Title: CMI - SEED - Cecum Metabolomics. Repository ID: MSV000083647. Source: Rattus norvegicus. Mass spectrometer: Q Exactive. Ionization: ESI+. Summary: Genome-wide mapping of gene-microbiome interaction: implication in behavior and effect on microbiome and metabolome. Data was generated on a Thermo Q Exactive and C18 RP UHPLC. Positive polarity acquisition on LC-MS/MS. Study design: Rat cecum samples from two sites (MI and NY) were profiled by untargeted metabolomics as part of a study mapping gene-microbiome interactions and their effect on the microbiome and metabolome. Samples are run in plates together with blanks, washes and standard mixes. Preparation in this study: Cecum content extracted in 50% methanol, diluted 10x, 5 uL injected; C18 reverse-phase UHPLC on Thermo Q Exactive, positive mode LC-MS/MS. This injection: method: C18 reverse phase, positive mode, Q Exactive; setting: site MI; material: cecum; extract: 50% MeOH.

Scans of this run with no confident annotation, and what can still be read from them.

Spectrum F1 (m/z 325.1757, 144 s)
55.0547 31 C4H7+
59.0495 6 C3H7O+
83.0491 12 C5H7O+
101.0596 37 C5H9O2+
125.0706 11 C6H9N2O+
126.0547 14 C6H8NO2+
189.1016 6 C11H13N2O+
207.1125 100 C11H15N2O2+
208.1168 6
225.1231 106 C11H17N2O3+
226.1261 7
307.1643 52 C16H23N2O4+
325.1752 999 C16H25N2O5+ (precursor)
Call: Best ion formula, uncertain: C16H25N2O5+. This scan alone may not settle the call. Confidence 0.78.

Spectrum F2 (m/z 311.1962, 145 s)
185.7751 28
211.1444 117 C11H19N2O2+
311.1961 999 C16H27N2O4+ (precursor)
Call: C16H27N2O4+; most likely C16H26N2O4 as [M+H]+. No structure assigned. This scan alone may not settle the call. Confidence 0.76.

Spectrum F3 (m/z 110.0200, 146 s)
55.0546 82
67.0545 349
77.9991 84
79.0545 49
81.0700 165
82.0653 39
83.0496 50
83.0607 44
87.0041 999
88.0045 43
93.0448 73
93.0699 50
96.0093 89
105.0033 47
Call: Not annotated.

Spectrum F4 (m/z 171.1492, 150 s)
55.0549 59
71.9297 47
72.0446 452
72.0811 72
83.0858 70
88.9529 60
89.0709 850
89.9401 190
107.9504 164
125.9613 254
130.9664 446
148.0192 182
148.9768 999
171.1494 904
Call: Best ion formula, uncertain: C9H19N2O+.

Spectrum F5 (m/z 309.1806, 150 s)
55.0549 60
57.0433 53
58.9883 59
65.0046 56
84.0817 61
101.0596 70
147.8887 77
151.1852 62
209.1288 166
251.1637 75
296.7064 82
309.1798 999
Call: Best ion formula, uncertain: C16H25N2O4+.

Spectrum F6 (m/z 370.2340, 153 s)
84.0808 47 C5H10N+
110.0712 577 C5H8N3+
117.9451 30
128.9417 25
143.1828 24
148.9848 27
156.0767 248 C6H10N3O2+
324.2274 302 C17H30N3O3+
370.2332 999 C18H32N3O5+ (precursor)
Call: Best ion formula, uncertain: C18H32N3O5+. Class: Carboxylic acids and derivatives. Confidence 0.84.

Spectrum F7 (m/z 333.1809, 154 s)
54.0775 26
67.0412 23
144.1633 30
209.0990 29
233.1279 216 C13H17N2O2+
333.1819 999 C18H25N2O4+ (precursor)
Call: C18H25N2O4+; most likely C18H24N2O4 as [M+H]+. No structure assigned. Confidence 0.79.

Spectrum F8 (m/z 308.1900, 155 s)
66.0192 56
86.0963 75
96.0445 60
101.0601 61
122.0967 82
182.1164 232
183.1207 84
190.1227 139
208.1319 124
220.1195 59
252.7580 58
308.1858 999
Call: Fragments with one fitting formula: 122.0967 C8H12N+, 101.0601 C5H9O2+, 96.0445 C5H6NO+, 86.0963 C5H12N+.

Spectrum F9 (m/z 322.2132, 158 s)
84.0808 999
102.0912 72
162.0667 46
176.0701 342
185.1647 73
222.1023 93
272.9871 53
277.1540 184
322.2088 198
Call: Fragments with one fitting formula: 102.0912 C5H12NO+, 84.0808 C5H10N+. Formula candidates: C15H33NO4P+ 0.21; C17H28N3O3+ 0.09.

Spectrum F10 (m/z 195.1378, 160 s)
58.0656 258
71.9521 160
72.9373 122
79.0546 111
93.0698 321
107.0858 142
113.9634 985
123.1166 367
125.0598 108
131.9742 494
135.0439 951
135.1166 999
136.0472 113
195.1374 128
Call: C12H19O2+; most likely C12H18O2 as [M+H]+. No structure assigned.

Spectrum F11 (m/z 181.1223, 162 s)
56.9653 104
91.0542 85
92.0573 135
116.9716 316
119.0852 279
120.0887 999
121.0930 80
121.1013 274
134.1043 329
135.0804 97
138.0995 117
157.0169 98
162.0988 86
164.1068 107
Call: The ion is C11H17O2+. This scan alone may not settle the call. Much of the strong signal is not assigned to this ion.

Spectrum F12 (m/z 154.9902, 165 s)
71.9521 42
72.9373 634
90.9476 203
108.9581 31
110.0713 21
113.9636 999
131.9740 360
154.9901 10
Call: Reads as inorganic or metal-containing ion. Confidence 0.80.

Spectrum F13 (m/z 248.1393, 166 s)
55.0546 58 C4H7+
63.0743 39
101.0597 112 C5H9O2+
148.1122 370 C10H14N+
185.1075 78 C12H13N2+
212.1185 199 C13H14N3+
230.1286 788 C13H16N3O+
248.1388 999 C13H18N3O2+ (precursor)
Call: Best ion formula, uncertain: C13H18N3O2+. This scan alone may not settle the call. Confidence 0.79.

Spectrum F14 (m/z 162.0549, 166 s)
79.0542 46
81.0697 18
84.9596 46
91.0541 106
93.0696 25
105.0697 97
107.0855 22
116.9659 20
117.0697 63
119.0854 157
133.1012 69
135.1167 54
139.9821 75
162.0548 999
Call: Best ion formula, uncertain: C9H8NO2+. This scan alone may not settle the call.

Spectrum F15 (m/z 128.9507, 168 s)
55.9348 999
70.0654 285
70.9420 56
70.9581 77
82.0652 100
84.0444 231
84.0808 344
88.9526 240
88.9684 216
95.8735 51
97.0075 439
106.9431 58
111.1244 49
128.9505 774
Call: Reads as inorganic or metal-containing ion. Confidence 0.80.

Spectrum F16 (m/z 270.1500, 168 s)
55.0547 70 C4H7+
83.0490 45 C5H7O+
110.0718 59
120.9795 47
170.0962 480 C12H12N+
171.0996 54
188.0711 62 C11H10NO2+
189.1142 53 C12H15NO+•
204.1014 107 C12H14NO2+
229.0982 51
270.1484 999 C17H20NO2+ (precursor)
Call: Best ion formula, uncertain: C17H20NO2+. Confidence 0.78.

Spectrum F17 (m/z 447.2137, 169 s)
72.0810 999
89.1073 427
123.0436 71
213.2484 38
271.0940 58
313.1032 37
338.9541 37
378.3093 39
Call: Fragments with one fitting formula: 123.0436 C7H7O2+, 89.1073 C4H13N2+, 72.0810 C4H10N+. Formula candidates: C24H27N6O3+ 0.18.

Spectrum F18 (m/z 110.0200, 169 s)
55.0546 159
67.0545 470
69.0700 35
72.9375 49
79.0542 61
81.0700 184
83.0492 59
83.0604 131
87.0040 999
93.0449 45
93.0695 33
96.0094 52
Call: Likely magnesium adduct ion: MgC2H4N3O+. This scan alone may not settle the call. Confidence 0.90.

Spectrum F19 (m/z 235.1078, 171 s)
60.9326 22
118.9004 22
147.0915 139 C9H11N2+
161.1075 41 C10H13N2+
189.1019 110 C11H13N2O+
190.0878 26
191.0810 563 C10H11N2O2+
217.0970 715 C12H13N2O2+
218.1008 39
235.1080 999 C12H15N2O3+ (precursor)
Call: Tentatively 4-(2-hydroxyethyl)-6,7-dimethyl-1H-quinoxaline-2,3-dione, Cc1cc2[nH]c(=O)c(=O)n(CCO)c2cc1C (C12H14N2O3, [M+H]+). Confidence 0.56.
Candidates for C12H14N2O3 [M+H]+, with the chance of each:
  4-(2-hydroxyethyl)-6,7-dimethyl-1H-quinoxaline-2,3-dione, Cc1cc2[nH]c(=O)c(=O)n(CCO)c2cc1C: 0.56
  not listed: 0.44

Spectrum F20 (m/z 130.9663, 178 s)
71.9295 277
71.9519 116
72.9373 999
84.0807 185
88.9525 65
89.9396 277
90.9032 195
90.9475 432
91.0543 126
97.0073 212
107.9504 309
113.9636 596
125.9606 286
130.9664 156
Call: Reads as inorganic or metal-containing ion. Confidence 0.80.

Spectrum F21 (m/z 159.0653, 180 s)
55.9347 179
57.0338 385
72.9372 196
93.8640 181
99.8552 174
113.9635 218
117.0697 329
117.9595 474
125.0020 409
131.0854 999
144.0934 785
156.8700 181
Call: Reads as inorganic or metal-containing ion. This scan alone may not settle the call. Confidence 0.78.

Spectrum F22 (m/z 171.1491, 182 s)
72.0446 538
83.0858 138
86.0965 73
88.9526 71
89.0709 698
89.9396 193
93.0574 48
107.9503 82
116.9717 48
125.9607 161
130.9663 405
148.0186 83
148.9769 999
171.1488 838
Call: Best ion formula, uncertain: C9H19N2O+.

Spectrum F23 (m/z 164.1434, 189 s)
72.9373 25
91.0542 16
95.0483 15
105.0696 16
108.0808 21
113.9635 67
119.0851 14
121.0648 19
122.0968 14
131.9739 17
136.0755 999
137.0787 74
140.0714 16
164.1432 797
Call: The ion is C11H18N+.

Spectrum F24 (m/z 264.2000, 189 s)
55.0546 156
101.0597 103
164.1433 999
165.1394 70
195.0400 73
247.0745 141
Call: Fragments with one fitting formula: 55.0546 C4H7+.

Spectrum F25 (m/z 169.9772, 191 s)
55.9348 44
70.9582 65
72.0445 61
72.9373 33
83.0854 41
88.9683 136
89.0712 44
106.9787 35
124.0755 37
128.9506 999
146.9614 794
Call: Reads as inorganic or metal-containing ion. Confidence 0.80.

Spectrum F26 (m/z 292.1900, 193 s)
84.0503 30
168.1013 119 C9H14NO2+
230.1535 40 C15H20NO+
247.0739 37
265.0858 46
292.1900 999 C17H26NO3+ (precursor)
Call: C17H26NO3+; most likely C17H25NO3 as [M+H]+. No structure assigned. Confidence 0.77.

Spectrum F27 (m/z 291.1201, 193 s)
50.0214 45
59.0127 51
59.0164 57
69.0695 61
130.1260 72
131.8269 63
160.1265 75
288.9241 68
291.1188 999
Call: Best ion formula, uncertain: C14H20NaO5+. This scan alone may not settle the call.

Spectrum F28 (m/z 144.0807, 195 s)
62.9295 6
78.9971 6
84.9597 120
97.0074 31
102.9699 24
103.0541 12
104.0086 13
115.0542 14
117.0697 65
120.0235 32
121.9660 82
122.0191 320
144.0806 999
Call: The ion is C10H10N+. May be an in-source fragment.

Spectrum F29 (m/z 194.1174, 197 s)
50.0367 13
58.0656 190 C3H8N+
59.0735 14
71.9521 67
87.0069 14
107.0490 32 C7H7O+
108.1081 16
112.9787 19
130.9889 24
135.0439 673 C8H7O2+
173.1491 17
194.1173 999 C11H16NO2+ (precursor)
Call: Tentatively (4-carboxyphenyl)methyl-trimethylazanium, C[N+](C)(C)Cc1ccc(C(=O)O)cc1 (C11H16NO2, [M]+). Confidence 0.57.
Candidates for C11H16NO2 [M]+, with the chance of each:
  (4-carboxyphenyl)methyl-trimethylazanium, C[N+](C)(C)Cc1ccc(C(=O)O)cc1: 0.57
  (3-carboxyphenyl)methyl-trimethylazanium, C[N+](C)(C)Cc1cccc(C(=O)O)c1: 0.06
  not listed: 0.37
